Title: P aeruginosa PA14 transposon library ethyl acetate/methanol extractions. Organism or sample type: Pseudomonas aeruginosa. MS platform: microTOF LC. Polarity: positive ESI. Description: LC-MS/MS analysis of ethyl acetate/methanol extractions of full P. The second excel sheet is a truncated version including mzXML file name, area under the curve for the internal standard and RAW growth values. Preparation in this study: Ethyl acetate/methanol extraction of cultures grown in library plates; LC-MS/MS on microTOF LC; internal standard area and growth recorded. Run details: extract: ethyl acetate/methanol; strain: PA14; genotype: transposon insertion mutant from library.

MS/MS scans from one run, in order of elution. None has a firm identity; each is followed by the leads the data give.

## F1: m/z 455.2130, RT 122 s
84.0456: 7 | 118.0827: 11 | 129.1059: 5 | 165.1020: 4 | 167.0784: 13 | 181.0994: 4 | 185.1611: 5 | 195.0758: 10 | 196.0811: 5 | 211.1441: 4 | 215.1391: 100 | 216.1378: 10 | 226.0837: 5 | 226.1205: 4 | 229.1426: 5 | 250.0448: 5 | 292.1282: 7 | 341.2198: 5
Ion C20H31N4O8+, likely [M+H]+ of C20H30N4O8; structure open. A better scan would help confirm this. (p = 0.82).
Peak assignments: 84.0456 C4H6NO+; 165.1020 C9H13N2O+; 181.0994 C14H13+; 195.0758 C9H11N2O3+; 211.1441 C11H19N2O2+; 215.1391 C10H19N2O3+; 216.1378 C14H18NO+; 250.0448 C10H8N3O5+; 292.1282 C14H18N3O4+; 341.2198 C16H29N4O4+
Chance of each structure for C20H30N4O8 [M+H]+: CC(C)C(NC(=O)C1CCCN1C(=O)C(CCC(=O)O)NC(=O)C1CCC(=O)N1)C(=O)O (in silico), p=0.13; something else, p=0.87

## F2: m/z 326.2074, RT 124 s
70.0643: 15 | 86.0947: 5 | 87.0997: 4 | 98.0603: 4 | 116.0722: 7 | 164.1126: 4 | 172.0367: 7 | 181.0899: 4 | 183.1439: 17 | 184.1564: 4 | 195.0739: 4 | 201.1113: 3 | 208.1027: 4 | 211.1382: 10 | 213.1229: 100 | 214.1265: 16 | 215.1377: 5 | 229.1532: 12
Tentatively Ile-Pro-Pro, CCC(C)C(N)C(=O)N1CCCC1C(=O)N1CCCC1C(=O)O or a related isomer (C16H27N3O4, [M+H]+). Class: Polypeptides. (p = 0.51).
Peak assignments: 70.0643 C4H8N+; 86.0947 C5H12N+; 98.0603 C5H8NO+; 116.0722 C5H10NO2+; 172.0367 C5H6N3O4+; 213.1229 C10H17N2O3+; 215.1377 C10H19N2O3+; 229.1532 C11H21N2O3+ (loss of C5H7NO)
Chance of each structure for C16H27N3O4 [M+H]+: Ile-Pro-Pro, CCC(C)C(N)C(=O)N1CCCC1C(=O)N1CCCC1C(=O)O, p=0.34; Leu-Pro-Pro, CC(C)CC(N)C(=O)N1CCCC1C(=O)N1CCCC1C(=O)O, p=0.30; something else, p=0.36

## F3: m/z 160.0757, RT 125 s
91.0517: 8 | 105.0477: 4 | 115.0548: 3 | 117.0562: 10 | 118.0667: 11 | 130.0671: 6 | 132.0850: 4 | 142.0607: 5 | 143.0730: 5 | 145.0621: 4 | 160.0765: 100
The ion is C10H10NO+. A better scan would help confirm this.
